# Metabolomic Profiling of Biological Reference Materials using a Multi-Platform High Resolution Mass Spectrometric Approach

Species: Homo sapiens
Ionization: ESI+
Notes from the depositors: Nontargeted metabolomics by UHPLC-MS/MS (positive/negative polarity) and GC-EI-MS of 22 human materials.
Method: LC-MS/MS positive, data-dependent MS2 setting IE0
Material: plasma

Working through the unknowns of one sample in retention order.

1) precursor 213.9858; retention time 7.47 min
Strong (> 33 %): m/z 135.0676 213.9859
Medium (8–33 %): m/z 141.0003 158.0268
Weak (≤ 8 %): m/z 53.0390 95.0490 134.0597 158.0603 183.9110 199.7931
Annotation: Ion C8H9BrNO+, likely [M+H]+ of C8H8BrNO; structure open. (p = 0.85).
Ranked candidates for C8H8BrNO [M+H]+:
4-bromo-2,3-dihydro-1H-indol-7-ol, Oc1ccc(Br)c2c1NCC2 (11%)
4-bromo-2,3-dihydro-1H-indol-5-ol, Oc1ccc2c(c1Br)CCN2 (6%)
7-bromo-3,4-dihydro-2H-1,4-benzoxazine, Brc1ccc2c(c1)OCCN2 (4%)
something else (79%)
Peak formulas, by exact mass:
134.0597: C8H8NO+
135.0676: C8H9NO+•
213.9859: precursor

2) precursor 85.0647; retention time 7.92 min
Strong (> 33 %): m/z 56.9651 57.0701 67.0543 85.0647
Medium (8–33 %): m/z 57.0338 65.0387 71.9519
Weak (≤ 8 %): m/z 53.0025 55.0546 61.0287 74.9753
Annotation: Ion C5H9O+, likely [M+H]+ of C5H8O; structure open.

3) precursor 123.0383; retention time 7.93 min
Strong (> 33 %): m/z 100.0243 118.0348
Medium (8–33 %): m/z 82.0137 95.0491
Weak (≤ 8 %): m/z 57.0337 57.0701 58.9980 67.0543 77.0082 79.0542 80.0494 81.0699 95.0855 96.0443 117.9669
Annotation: No confident formula. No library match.

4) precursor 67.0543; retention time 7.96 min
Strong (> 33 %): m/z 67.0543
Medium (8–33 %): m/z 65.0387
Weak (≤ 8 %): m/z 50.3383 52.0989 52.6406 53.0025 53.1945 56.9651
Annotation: Ion formula C5H7+; adduct and structure open. Another ion of the same compound would help confirm this.

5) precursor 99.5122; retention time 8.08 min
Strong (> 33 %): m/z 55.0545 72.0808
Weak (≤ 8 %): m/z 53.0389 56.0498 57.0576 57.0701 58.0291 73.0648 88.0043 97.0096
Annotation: No confident formula. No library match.

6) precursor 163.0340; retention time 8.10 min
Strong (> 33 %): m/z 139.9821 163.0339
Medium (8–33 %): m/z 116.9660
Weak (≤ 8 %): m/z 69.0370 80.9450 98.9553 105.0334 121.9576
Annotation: Likely inorganic or metal-containing ion. (p = 0.80)

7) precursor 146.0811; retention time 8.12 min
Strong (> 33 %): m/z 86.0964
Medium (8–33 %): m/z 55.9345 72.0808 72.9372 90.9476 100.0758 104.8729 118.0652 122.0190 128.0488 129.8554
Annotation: Ion formula C6H12NO3+; adduct and structure open. A better scan would help confirm this.

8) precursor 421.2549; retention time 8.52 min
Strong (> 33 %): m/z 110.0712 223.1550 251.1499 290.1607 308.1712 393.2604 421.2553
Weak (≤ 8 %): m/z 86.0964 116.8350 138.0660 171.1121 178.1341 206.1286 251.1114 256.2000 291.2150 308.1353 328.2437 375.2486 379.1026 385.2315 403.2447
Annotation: Losses from the precursor: CO to 393.2604. Candidate ion formulas, none certain: C20H33N6O4+ 0.88. Top candidate: [M+H]+ of C20H32N6O4. Under C20H33N6O4+: fragment formulas: 393.2604 C19H33N6O3+, 308.1712 C14H22N5O3+, 290.1607 C14H20N5O2+, 251.1499 C12H19N4O2+, 223.1550 C11H19N4O+, 178.1341 C10H16N3+, 138.0660 C6H8N3O+, 110.0712 C5H8N3+, 86.0964 C5H12N+. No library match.
